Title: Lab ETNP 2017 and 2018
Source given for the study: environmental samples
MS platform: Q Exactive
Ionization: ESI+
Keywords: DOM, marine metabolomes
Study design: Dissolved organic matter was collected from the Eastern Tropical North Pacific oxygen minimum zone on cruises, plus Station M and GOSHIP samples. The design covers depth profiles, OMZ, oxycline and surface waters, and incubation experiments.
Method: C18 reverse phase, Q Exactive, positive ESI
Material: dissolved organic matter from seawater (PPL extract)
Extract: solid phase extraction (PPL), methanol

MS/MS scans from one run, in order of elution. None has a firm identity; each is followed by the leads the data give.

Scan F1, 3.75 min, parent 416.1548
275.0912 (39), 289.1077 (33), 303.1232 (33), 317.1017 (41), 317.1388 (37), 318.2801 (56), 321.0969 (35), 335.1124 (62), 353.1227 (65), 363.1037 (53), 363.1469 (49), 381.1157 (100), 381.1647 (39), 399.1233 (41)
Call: Likely formula C18H22O10 ([M+NH4]+, ion C18H26NO10+).
Assigned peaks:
- 275.0912 C15H15O5+ loss of C3H11NO5
- 289.1077 C16H17O5+ loss of C2H9NO5
- 303.1232 C17H19O5+ loss of CH7NO5
- 317.1017 C17H17O6+ loss of CH9NO4
- 321.0969 C16H17O7+ loss of C2H9NO3
- 335.1124 C17H19O7+ loss of CH7NO3
- 353.1227 C17H21O8+ loss of CH5NO2

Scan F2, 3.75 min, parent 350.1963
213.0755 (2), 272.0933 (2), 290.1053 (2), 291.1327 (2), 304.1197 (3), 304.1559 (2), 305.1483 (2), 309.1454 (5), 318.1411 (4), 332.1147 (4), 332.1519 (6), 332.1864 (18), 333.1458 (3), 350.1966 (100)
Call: Mass differences fit H2O to 332.1864, C2H6O to 304.1559.

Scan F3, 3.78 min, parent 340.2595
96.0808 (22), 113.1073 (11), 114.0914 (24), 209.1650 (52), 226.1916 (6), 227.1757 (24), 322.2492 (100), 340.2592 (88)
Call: Likely O=C1CCCCCNC(=O)CCCCCNC(=O)CCCCCN1 (C18H33N3O3, [M+H]+). Likely class: Lactams.
Assigned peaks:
- 96.0808 C6H10N+
- 113.1073 C6H13N2+
- 114.0914 C6H12NO+
- 209.1650 C12H21N2O+ loss of C6H13NO2
- 226.1916 C12H24N3O+ loss of C6H10O2
- 227.1757 C12H23N2O2+ loss of C6H11NO
- 322.2492 C18H32N3O2+ loss of H2O
- 340.2592 precursor
Candidates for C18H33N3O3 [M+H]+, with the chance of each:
- O=C1CCCCCNC(=O)CCCCCNC(=O)CCCCCN1 (0.75)
- not listed (0.25)

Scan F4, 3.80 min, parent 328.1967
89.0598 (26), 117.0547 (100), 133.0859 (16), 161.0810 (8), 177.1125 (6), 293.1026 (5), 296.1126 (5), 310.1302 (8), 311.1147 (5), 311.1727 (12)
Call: Tentatively COC(=O)COCCOCCOCCOCCOCCO or a related isomer (C13H26O8, [M+NH4]+).
Assigned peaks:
- 89.0598 C4H9O2+
- 117.0547 C5H9O3+
- 133.0859 C6H13O3+ loss of C7H17NO5
- 161.0810 C7H13O4+ loss of C6H17NO4
- 177.1125 C8H17O4+ loss of C5H13NO4
Candidates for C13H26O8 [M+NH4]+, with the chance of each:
- COC(=O)COCCOCCOCCOCCOCCO (0.24)
- not listed (0.76)

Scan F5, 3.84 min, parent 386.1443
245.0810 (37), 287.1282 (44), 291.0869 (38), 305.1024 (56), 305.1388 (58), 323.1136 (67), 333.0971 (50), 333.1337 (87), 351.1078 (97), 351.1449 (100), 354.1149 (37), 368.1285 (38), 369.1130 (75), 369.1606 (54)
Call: Composition C17H24NO9+; not identified further.
Assigned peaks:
- 245.0810 C14H13O4+ loss of C3H11NO5
- 291.0869 C15H15O6+ loss of C2H9NO3
- 305.1024 C16H17O6+ loss of CH7NO3
- 323.1136 C16H19O7+ loss of CH5NO2
- 333.0971 C17H17O7+ loss of 2 H2O + NH3
- 351.1078 C17H19O8+ loss of H2O + NH3

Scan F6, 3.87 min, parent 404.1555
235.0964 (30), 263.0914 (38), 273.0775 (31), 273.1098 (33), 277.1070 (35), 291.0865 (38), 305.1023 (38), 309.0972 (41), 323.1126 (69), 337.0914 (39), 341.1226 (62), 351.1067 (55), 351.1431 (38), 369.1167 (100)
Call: Likely formula C17H22O10 ([M+NH4]+, ion C17H26NO10+).
Assigned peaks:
- 235.0964 C13H15O4+ loss of C4H11NO6
- 263.0914 C14H15O5+ loss of C3H11NO5
- 277.1070 C15H17O5+ loss of C2H9NO5
- 291.0865 C15H15O6+ loss of C2H11NO4
- 305.1023 C16H17O6+ loss of CH9NO4
- 309.0972 C15H17O7+ loss of C2H9NO3
- 323.1126 C16H19O7+ loss of CH7NO3
- 337.0914 C16H17O8+ loss of CH9NO2
- 341.1226 C16H21O8+ loss of CH5NO2
- 351.1067 C17H19O8+ loss of 2 H2O + NH3

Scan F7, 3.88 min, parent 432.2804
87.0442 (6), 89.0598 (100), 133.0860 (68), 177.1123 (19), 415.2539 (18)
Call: Likely Nonaethylene glycol, OCCOCCOCCOCCOCCOCCOCCOCCOCCO (C18H38O10, [M+NH4]+). Likely class: Organooxygen compounds.
Assigned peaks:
- 87.0442 C4H7O2+
- 89.0598 C4H9O2+ (piece *CCOCCO)
- 133.0860 C6H13O3+ (piece *CCOCCOCCO)
- 177.1123 C8H17O4+ (piece *CCOCCOCCOCCO)
- 415.2539 C18H39O10+ loss of NH3
Candidates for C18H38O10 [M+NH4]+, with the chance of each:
- Nonaethylene glycol, OCCOCCOCCOCCOCCOCCOCCOCCOCCO (0.88)
- not listed (0.12)

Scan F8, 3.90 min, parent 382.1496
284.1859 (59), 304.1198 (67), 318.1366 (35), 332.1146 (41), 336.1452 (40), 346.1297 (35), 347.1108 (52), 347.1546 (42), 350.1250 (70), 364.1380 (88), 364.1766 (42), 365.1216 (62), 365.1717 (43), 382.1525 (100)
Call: Best ion formula, uncertain: C18H24NO8+.

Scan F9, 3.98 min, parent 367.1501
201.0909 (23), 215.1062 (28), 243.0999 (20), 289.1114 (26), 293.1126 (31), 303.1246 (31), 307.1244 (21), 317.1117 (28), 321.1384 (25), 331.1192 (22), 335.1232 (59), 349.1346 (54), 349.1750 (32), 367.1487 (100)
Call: Likely formula C17H22N2O7 ([M+H]+, ion C17H23N2O7+). This scan alone may not settle the call.
Assigned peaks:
- 201.0909 C13H13O2+ loss of C4H10N2O5
- 215.1062 C14H15O2+ loss of C3H8N2O5
- 293.1126 C14H17N2O5+ loss of C3H6O2
- 335.1232 C16H19N2O6+ loss of CH4O
- 367.1487 precursor

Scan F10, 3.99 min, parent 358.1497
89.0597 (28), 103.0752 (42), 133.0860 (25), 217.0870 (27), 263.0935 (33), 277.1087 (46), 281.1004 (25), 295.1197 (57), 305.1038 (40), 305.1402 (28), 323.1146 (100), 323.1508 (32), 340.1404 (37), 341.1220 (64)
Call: Likely formula C16H20O8 ([M+NH4]+, ion C16H24NO8+).

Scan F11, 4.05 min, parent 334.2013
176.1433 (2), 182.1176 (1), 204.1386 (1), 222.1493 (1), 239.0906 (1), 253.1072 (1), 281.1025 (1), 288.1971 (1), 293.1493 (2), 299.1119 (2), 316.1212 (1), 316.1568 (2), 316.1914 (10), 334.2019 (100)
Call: Likely formula C19H27NO4 ([M+H]+, ion C19H28NO4+).
Assigned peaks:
- 176.1433 C12H18N+ loss of C7H10O4
- 182.1176 C10H16NO2+ loss of C9H12O2
- 204.1386 C13H18NO+ loss of C6H10O3
- 222.1493 C13H20NO2+ loss of C6H8O2
- 316.1914 C19H26NO3+ loss of H2O
- 334.2019 precursor
Candidates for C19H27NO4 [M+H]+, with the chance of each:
- Drotebanol, COc1ccc2c(c1OC)C13CCN(C)C(C2)C1(O)CCC(O)C3 (0.50)
- not listed (0.50)

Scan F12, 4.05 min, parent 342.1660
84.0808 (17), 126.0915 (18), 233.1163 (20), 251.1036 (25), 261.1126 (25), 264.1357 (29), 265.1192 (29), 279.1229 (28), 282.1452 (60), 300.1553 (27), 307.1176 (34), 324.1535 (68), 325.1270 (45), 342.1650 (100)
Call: Mass differences fit C2H2O to 300.1553, C2H4O2 to 282.1452, C3H9NO2 to 251.1036. Fragments with one fitting formula: 126.0915 C7H12NO+, 84.0808 C5H10N+. Commonly read as 84.0808 (lysine or pipecolate immonium), though other structures fit.

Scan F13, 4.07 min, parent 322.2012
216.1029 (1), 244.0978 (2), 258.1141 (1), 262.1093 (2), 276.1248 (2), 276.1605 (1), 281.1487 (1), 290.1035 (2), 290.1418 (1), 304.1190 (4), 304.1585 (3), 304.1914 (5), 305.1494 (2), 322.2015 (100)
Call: Best ion formula, uncertain: C18H28NO4+.

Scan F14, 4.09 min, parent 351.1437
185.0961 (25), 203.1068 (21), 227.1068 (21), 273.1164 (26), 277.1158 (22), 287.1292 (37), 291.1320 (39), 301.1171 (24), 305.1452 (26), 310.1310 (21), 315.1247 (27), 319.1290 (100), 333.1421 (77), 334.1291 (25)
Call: Composition C18H23O7+; not identified further. This scan alone may not settle the call.

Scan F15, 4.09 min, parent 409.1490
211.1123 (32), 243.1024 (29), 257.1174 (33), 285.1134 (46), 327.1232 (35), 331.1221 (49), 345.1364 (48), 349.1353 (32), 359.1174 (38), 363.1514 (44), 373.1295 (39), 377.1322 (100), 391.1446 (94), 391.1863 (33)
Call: Mass differences fit 2 H2O to 373.1295.

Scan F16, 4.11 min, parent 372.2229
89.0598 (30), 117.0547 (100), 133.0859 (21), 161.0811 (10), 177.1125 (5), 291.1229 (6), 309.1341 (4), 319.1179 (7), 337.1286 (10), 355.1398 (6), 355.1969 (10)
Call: Tentatively COC(=O)COCCOCCOCCOCCOCCOCCO or a related isomer (C15H30O9, [M+NH4]+). Likely class: Carboxylic acids and derivatives.
Assigned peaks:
- 89.0598 C4H9O2+
- 117.0547 C5H9O3+
- 133.0859 C6H13O3+
- 161.0811 C7H13O4+
- 177.1125 C8H17O4+ loss of C7H17NO5
- 355.1969 C15H31O9+ loss of NH3
Candidates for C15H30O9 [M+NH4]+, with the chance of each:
- COC(=O)COCCOCCOCCOCCOCCOCCO (0.17)
- O=C(O)CCOCCOCCOCCOCCOCCOCCO (0.04)
- not listed (0.79)

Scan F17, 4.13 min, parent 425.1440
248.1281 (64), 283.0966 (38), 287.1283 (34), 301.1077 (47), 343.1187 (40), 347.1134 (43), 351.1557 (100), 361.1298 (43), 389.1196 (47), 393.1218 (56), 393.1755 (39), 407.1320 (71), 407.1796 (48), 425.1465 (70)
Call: Likely formula C20H24O10 ([M+H]+, ion C20H25O10+).
Assigned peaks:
- 283.0966 C17H15O4+ loss of C3H10O6
- 287.1283 C17H19O4+ loss of C3H6O6
- 301.1077 C17H17O5+ loss of C3H8O5
- 343.1187 C19H19O6+ loss of CH6O4
- 347.1134 C18H19O7+ loss of C2H6O3
- 425.1465 precursor

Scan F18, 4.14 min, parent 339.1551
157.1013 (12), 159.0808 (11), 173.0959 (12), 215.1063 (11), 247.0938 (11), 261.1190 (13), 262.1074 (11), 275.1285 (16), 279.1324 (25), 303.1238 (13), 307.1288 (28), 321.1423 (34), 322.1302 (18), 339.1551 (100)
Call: Best ion formula, uncertain: C16H23N2O6+.
Assigned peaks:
- 157.1013 C12H13+ loss of C4H10N2O6
- 159.0808 C11H11O+ loss of C5H12N2O5
- 173.0959 C12H13O+ loss of C4H10N2O5
- 215.1063 C14H15O2+ loss of C2H8N2O4
- 262.1074 C14H16NO4+ loss of C2H7NO2
- 307.1288 C15H19N2O5+ loss of CH4O
- 339.1551 precursor

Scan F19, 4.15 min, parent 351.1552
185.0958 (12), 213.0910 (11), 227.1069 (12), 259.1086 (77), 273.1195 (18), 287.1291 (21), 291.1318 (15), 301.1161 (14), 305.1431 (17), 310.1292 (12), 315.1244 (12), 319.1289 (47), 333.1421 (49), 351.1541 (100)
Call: Best ion formula, uncertain: C17H23N2O6+. This scan alone may not settle the call.
Assigned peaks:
- 185.0958 C13H13O+ loss of C4H10N2O5
- 213.0910 C14H13O2+ loss of C3H10N2O4
- 227.1069 C15H15O2+ loss of C2H8N2O4
- 259.1086 C14H15N2O3+ loss of C3H8O3
- 310.1292 C15H20NO6+ loss of C2H3N
- 319.1289 C16H19N2O5+ loss of CH4O
- 351.1541 precursor

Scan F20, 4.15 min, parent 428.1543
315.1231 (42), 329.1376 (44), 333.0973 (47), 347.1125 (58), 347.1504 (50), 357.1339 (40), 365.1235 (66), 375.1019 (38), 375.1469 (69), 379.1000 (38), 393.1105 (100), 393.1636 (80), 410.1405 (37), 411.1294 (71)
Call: Composition C19H26NO10+; not identified further.
Assigned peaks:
- 315.1231 C18H19O5+ loss of CH7NO5
- 333.0973 C17H17O7+ loss of C2H9NO3
- 347.1125 C18H19O7+ loss of CH7NO3
- 365.1235 C18H21O8+ loss of CH5NO2
- 411.1294 C19H23O10+ loss of NH3

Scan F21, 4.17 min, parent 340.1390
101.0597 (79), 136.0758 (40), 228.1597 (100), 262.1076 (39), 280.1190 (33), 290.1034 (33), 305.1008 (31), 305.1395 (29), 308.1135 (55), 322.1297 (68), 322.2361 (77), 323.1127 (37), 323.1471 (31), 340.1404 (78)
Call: Composition C16H22NO7+; not identified further.
Assigned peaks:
- 101.0597 C5H9O2+
- 136.0758 C8H10NO+
- 262.1076 C14H16NO4+ loss of C2H6O3
- 280.1190 C14H18NO5+ loss of C2H4O2
- 290.1034 C15H16NO5+ loss of CH6O2
- 308.1135 C15H18NO6+ loss of CH4O
- 322.1297 C16H20NO6+ loss of H2O
- 323.1127 C16H19O7+ loss of NH3
- 340.1404 precursor

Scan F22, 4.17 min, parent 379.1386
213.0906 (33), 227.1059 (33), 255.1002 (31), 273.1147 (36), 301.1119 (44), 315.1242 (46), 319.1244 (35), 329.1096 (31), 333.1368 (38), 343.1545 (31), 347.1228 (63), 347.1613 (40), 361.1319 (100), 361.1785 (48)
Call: No confident match or formula.

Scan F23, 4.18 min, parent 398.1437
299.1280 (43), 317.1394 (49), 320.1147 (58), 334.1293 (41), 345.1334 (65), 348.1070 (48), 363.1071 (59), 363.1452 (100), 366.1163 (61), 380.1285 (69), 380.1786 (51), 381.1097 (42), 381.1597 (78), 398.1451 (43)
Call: Best ion formula, uncertain: C18H24NO9+.

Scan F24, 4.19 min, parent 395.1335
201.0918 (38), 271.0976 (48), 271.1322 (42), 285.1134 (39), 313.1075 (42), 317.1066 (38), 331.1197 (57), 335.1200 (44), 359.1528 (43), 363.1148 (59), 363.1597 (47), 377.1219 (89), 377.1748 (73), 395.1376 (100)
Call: Likely formula C19H22O9 ([M+H]+, ion C19H23O9+).

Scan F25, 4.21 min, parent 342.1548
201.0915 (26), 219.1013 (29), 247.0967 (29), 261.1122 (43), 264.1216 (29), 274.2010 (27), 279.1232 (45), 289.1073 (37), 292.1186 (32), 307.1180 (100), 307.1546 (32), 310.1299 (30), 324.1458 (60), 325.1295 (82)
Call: Mass differences fit NH3 to 325.1295, CH4O to 310.1299, H2O + NH3 to 307.1180.

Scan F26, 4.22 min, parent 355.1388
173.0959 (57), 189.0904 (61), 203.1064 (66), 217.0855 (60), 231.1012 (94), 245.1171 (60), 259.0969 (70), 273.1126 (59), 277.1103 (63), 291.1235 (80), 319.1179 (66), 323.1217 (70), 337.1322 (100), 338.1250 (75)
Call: Likely formula C17H22O8 ([M+H]+, ion C17H23O8+).
Assigned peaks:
- 173.0959 C12H13O+ loss of C5H10O7
- 189.0904 C12H13O2+ loss of C5H10O6
- 203.1064 C13H15O2+ loss of C4H8O6
- 217.0855 C13H13O3+ loss of C4H10O5
- 231.1012 C14H15O3+ loss of C3H8O5
- 245.1171 C15H17O3+ loss of C2H6O5
- 259.0969 C15H15O4+ loss of C2H8O4
- 273.1126 C16H17O4+ loss of CH6O4
- 291.1235 C16H19O5+ loss of CH2O2 + H2O
- 319.1179 C17H19O6+ loss of 2 H2O

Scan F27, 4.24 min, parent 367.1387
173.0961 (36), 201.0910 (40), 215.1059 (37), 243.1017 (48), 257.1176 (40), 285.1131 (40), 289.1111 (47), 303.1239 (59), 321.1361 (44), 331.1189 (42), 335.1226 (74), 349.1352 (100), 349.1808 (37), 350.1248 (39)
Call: Mass differences fit 2 H2O to 331.1189, CH2O2 + H2O to 303.1239.

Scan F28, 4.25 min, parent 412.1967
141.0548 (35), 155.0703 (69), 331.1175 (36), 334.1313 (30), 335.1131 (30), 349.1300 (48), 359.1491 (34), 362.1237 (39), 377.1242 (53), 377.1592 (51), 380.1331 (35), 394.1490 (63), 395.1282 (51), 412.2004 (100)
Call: Mass differences fit H2O + NH3 to 377.1592. Fragments with one fitting formula: 155.0703 C8H11O3+, 141.0548 C7H9O3+.

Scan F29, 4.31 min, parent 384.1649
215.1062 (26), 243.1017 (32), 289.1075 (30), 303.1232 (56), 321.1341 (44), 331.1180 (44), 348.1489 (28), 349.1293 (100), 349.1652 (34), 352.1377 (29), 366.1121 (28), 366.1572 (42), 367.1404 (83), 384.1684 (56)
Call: Composition C18H26NO8+; not identified further.
